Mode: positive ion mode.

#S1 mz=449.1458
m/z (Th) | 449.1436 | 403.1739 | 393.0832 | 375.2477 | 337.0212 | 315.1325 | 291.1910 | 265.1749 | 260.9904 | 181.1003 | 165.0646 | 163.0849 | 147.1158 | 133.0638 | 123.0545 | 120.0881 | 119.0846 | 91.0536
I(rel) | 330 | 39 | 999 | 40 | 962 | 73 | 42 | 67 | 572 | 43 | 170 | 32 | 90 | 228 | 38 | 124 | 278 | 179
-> Mass differences fit C4H8 to 393.0832. Low-mass fragments fit 147.1158 C11H15+, 119.0846 C9H11+, 91.0536 C7H7+. Often a marker: 91.0536 (benzyl or tropylium); isomers are possible. Ranked ion formulas (unconfirmed): C20H25N4O6S+, score 0.46. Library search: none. Retention time: 12.6 min.

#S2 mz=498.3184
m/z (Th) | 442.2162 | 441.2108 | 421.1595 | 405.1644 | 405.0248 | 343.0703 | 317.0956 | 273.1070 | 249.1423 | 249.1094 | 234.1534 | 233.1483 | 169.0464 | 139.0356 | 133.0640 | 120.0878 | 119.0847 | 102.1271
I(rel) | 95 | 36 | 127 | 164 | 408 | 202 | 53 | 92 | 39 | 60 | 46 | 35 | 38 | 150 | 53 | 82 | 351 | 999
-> Low-mass fragments fit 119.0847 C9H11+, 102.1271 C6H16N+. No formula scored well. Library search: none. Retention time: 12.7 min.

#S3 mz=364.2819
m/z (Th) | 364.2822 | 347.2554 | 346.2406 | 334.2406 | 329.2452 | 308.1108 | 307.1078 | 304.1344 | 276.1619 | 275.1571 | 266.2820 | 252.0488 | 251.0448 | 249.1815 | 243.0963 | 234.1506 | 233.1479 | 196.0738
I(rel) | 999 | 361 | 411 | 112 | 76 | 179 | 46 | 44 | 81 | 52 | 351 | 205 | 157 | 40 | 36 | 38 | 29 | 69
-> Ion formula probably C22H38NO3+. Retention time: 12.7 min.

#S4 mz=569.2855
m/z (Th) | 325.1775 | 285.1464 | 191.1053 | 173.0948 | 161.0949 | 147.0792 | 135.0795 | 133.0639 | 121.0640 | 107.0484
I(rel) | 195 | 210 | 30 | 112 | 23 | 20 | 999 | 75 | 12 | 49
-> [M+H]+ of C36H40O6; a weak lead is CC(C)(c1ccc(O)cc1)c1ccc(OCC(O)COc2ccc(C(C)(C)c3ccc(OCC4CO4)cc3)cc2)cc1 or something close to it. (p = 0.51). Retention time: 12.7 min.
Structure candidates for C36H40O6 [M+H]+, most likely first: CC1(C)c2ccc(cc2)OCC(O)COc2ccc(cc2)C(C)(C)c2ccc(cc2)OCC(O)COc2ccc1cc2 30%; CC(C)(c1ccc(O)cc1)c1ccc(OCC(O)COc2ccc(C(C)(C)c3ccc(OCC4CO4)cc3)cc2)cc1 25%; not listed 45%
Peak assignments: 107.0484 C7H7O+; 133.0639 C9H9O+; 135.0795 C9H11O+; 173.0948 C12H13O+; 285.1464 C18H21O3+; 325.1775 C21H25O3+

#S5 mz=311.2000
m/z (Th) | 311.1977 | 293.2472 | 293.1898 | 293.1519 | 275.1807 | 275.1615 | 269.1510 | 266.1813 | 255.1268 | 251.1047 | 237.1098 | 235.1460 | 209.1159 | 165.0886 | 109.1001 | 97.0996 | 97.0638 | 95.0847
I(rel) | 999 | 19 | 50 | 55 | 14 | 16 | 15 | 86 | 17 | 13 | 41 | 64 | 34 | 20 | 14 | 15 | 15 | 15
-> Mass differences fit H2O to 293.1898. Low-mass fragments fit 109.1001 C8H13+, 95.0847 C7H11+. No formula scored well. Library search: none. Retention time: 12.7 min.

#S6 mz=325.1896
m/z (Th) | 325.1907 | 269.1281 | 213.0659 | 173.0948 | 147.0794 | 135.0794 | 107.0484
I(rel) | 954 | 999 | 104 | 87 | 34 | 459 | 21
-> Mass differences fit C4H8 to 269.1281. Low-mass fragments fit 135.0794 C9H11O+. Ranked ion formulas (unconfirmed): C19H30ClO2+, score 0.16. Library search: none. Retention time: 12.9 min.

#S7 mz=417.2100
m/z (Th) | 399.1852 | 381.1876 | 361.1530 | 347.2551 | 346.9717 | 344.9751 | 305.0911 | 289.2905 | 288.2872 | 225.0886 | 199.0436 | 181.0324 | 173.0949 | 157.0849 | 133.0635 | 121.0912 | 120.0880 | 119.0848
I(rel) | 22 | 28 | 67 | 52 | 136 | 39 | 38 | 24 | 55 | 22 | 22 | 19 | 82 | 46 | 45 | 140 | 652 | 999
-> Low-mass fragments fit 119.0848 C9H11+. Ranked ion formulas (unconfirmed): C21H29N4O5+, score 0.16. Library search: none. Retention time: 12.9 min.

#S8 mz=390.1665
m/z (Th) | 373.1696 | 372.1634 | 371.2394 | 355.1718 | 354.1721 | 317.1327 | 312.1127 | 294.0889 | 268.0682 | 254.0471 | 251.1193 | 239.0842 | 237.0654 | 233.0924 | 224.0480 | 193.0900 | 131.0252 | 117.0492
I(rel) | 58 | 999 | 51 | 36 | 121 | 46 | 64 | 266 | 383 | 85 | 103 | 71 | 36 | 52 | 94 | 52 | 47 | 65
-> Composition C24H24NO4+; not identified further. This scan alone may not settle the call. Much of the strong signal is not assigned to this ion. Retention time: 12.9 min.

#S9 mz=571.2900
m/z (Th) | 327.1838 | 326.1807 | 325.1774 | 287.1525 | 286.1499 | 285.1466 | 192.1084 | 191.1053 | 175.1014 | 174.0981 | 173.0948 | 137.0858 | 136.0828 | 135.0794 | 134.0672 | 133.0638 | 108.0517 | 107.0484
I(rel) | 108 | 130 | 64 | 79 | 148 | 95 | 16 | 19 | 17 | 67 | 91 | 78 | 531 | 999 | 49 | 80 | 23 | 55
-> Low-mass fragments fit 135.0794 C9H11O+, 107.0484 C7H7O+. No formula scored well. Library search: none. Retention time: 12.9 min.

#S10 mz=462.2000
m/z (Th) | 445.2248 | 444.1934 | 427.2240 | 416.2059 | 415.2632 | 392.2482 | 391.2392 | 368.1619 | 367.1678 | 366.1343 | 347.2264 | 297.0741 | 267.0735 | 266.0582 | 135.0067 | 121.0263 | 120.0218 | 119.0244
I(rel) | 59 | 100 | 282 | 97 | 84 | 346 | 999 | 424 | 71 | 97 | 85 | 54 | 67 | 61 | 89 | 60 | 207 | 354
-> Ion formula probably C26H28N3O5+. This scan alone may not settle the call. Much of the strong signal is not assigned to this ion. Retention time: 13.0 min.

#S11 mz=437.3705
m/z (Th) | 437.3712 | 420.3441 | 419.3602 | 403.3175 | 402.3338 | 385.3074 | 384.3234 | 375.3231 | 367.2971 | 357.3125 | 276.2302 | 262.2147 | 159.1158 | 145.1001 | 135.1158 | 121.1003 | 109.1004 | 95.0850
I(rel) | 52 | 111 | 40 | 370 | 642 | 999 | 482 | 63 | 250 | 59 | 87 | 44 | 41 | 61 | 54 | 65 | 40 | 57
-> Ion formula probably C26H49N2O3+. This scan alone may not settle the call. Retention time: 13.0 min.

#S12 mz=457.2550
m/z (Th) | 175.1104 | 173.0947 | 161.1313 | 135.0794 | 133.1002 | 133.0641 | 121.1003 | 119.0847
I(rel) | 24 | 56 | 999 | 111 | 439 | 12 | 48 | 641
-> Ion formula probably C27H37O6+. This scan alone may not settle the call. (p = 0.69). Retention time: 13.1 min.
Peak assignments: 119.0847 C9H11+; 121.1003 C9H13+; 133.1002 C10H13+; 135.0794 C9H11O+; 161.1313 C12H17+; 173.0947 C12H13O+

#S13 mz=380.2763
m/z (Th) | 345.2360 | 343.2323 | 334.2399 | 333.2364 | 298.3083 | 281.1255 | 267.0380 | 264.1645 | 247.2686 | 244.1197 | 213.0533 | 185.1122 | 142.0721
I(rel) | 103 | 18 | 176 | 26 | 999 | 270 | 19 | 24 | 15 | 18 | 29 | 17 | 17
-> Ion formula probably C22H38NO4+. This scan alone may not settle the call. Much of the strong signal is not assigned to this ion. Retention time: 13.2 min.

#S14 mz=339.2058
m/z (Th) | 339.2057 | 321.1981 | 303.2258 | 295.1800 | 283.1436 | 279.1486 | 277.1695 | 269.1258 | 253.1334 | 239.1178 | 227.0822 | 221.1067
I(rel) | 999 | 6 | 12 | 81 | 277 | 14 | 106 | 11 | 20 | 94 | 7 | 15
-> Mass differences fit C4H8 to 283.1436. Ranked ion formulas (unconfirmed): C19H32O3P+, score 0.36; C20H32ClO2+, score 0.16. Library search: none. Retention time: 13.5 min.

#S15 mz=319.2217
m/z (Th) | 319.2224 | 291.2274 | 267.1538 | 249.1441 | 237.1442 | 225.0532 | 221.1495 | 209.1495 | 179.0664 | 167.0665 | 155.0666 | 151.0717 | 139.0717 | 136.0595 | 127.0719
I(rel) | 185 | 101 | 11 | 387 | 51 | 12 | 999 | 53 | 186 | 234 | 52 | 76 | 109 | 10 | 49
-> Mass differences fit CO to 291.2274. Ranked ion formulas (unconfirmed): C18H32NaO3+, score 0.22. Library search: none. Retention time: 13.5 min.

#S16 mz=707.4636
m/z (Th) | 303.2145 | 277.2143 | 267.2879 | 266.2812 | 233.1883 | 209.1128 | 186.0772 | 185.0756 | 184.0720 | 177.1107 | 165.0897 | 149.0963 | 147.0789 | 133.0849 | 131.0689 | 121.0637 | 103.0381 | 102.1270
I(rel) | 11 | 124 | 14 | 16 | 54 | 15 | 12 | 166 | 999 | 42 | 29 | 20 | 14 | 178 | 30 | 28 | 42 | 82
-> Low-mass fragments fit 133.0849 C6H13O3+, 102.1270 C6H16N+. Often a marker: 133.0849 (polyethylene glycol unit); isomers are possible. No formula scored well. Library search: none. Retention time: 13.5 min.

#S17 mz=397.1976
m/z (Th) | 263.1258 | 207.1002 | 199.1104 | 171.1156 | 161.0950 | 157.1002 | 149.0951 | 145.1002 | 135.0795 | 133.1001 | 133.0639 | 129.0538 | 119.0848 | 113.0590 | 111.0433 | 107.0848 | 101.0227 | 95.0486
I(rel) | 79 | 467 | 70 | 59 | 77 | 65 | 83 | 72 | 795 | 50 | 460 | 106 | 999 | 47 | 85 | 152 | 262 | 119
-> Ion formula probably C24H29O5+. (p = 0.58). Retention time: 14.0 min.
Structure candidates for C24H30O6 [M+H-H2O]+, most likely first: Dimethyldibenzylidene sorbitol, Cc1ccc(C2OC3COC(c4ccc(C)c(C)c4)OC3C(C(O)CO)O2)cc1C 10%; Cc1cc(C)cc(C2OC3COC(c4cc(C)cc(C)c4)OC3C(C(O)CO)O2)c1 3%; not listed 87%
Peak assignments: 95.0486 C6H7O+; 101.0227 C4H5O3+; 107.0848 C8H11+; 111.0433 C6H7O2+; 113.0590 C6H9O2+; 119.0848 C9H11+; 129.0538 C6H9O3+; 133.0639 C9H9O+; 133.1001 C10H13+; 135.0795 C9H11O+; 145.1002 C11H13+; 149.0951 C10H13O+; 157.1002 C12H13+; 161.0950 C11H13O+; 171.1156 C13H15+; 199.1104 C14H15O+; 207.1002 C12H15O3+; 263.1258 C15H19O4+

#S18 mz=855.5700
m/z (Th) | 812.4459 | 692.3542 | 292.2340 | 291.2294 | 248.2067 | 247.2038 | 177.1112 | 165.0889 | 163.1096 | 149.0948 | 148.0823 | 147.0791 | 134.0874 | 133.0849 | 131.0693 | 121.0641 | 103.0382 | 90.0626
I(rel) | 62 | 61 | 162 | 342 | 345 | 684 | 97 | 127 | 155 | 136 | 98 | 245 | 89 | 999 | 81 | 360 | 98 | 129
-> Low-mass fragments fit 133.0849 C6H13O3+, 131.0693 C6H11O3+, 121.0641 C8H9O+, 103.0382 C4H7O3+. Often a marker: 133.0849 (polyethylene glycol unit); isomers are possible. No formula scored well. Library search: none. Retention time: 14.0 min.

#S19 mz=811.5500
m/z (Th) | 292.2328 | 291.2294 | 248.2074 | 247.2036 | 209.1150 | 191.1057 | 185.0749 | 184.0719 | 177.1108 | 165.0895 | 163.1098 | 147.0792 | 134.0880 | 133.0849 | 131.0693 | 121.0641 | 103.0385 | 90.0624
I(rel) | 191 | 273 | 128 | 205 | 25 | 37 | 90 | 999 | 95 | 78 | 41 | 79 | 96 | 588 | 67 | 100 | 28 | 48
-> Low-mass fragments fit 133.0849 C6H13O3+, 131.0693 C6H11O3+, 121.0641 C8H9O+. Often a marker: 133.0849 (polyethylene glycol unit); isomers are possible. No formula scored well. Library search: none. Retention time: 14.1 min.

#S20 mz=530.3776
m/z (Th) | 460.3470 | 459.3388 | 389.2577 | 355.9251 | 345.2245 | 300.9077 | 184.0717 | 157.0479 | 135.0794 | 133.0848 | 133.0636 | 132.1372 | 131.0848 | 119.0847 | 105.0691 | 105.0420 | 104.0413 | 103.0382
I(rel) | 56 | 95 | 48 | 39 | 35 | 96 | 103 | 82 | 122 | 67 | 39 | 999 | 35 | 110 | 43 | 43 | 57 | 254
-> Low-mass fragments fit 135.0794 C9H11O+, 132.1372 C7H18NO+, 119.0847 C9H11+, 103.0382 C4H7O3+. Ranked ion formulas (unconfirmed): C32H52NO5+, score 0.10. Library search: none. Retention time: 14.2 min.

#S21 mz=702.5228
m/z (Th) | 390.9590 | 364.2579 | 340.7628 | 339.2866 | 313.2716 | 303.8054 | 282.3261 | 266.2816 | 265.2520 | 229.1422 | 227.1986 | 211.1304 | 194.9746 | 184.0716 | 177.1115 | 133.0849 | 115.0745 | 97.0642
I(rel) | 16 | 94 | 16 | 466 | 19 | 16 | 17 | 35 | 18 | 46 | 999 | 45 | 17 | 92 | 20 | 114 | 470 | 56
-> Low-mass fragments fit 133.0849 C6H13O3+, 115.0745 C6H11O2+, 97.0642 C6H9O+. Ranked ion formulas (unconfirmed): C42H72NO7+, score 0.16. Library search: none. Retention time: 14.2 min.

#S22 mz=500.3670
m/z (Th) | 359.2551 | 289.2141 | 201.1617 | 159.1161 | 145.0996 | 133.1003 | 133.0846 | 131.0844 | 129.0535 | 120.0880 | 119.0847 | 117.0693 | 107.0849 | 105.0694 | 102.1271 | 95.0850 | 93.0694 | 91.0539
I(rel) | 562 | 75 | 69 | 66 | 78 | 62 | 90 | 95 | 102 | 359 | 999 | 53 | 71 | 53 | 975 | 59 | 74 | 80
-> Low-mass fragments fit 159.1161 C12H15+, 145.0996 C11H13+, 133.1003 C10H13+, 131.0844 C10H11+, 119.0847 C9H11+, 117.0693 C9H9+, 107.0849 C8H11+, 105.0694 C8H9+, 102.1271 C6H16N+, 95.0850 C7H11+, 93.0694 C7H9+, 91.0539 C7H7+. Ranked ion formulas (unconfirmed): C26H50N3O6+, score 0.09. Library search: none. Retention time: 14.3 min.

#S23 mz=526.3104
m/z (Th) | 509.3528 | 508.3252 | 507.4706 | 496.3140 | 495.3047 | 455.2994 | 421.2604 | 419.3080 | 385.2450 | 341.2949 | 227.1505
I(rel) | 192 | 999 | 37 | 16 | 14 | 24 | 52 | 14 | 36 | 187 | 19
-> Composition C24H49NO9P+; not identified further. This scan alone may not settle the call. Much of the strong signal is not assigned to this ion. Retention time: 15.0 min.

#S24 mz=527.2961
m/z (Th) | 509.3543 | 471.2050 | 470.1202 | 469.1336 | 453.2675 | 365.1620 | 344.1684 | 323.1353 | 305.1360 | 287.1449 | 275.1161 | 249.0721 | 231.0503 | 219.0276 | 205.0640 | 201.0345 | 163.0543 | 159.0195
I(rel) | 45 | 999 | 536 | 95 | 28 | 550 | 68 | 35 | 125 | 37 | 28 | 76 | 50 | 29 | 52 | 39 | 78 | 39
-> Ion formula probably C31H43O7+. This scan alone may not settle the call. Retention time: 19.4 min.

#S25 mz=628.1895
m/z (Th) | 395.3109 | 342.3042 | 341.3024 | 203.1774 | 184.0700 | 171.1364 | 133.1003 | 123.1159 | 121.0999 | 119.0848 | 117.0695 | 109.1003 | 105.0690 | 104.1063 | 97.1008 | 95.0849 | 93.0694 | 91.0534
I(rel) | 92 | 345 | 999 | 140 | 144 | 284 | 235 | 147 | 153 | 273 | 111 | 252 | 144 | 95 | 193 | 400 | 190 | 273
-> Low-mass fragments fit 133.1003 C10H13+, 123.1159 C9H15+, 121.0999 C9H13+, 119.0848 C9H11+, 117.0695 C9H9+, 109.1003 C8H13+, 105.0690 C8H9+, 104.1063 C5H14NO+, 97.1008 C7H13+, 95.0849 C7H11+, 93.0694 C7H9+, 91.0534 C7H7+. Often a marker: 91.0534 (benzyl or tropylium); isomers are possible. No formula scored well. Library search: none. Retention time: 24.2 min.

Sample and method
Source: Homo sapiens
MS platform: LTQ Orbitrap Velos
Preparation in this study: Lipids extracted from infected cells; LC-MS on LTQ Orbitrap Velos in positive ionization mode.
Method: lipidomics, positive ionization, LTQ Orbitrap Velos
Dose: MOI 5
Time: 12 h post-infection
Treatment: icSARS-CoV delta ORF6 mutant infection
Material: cells
Strain: 2B4
Dataset: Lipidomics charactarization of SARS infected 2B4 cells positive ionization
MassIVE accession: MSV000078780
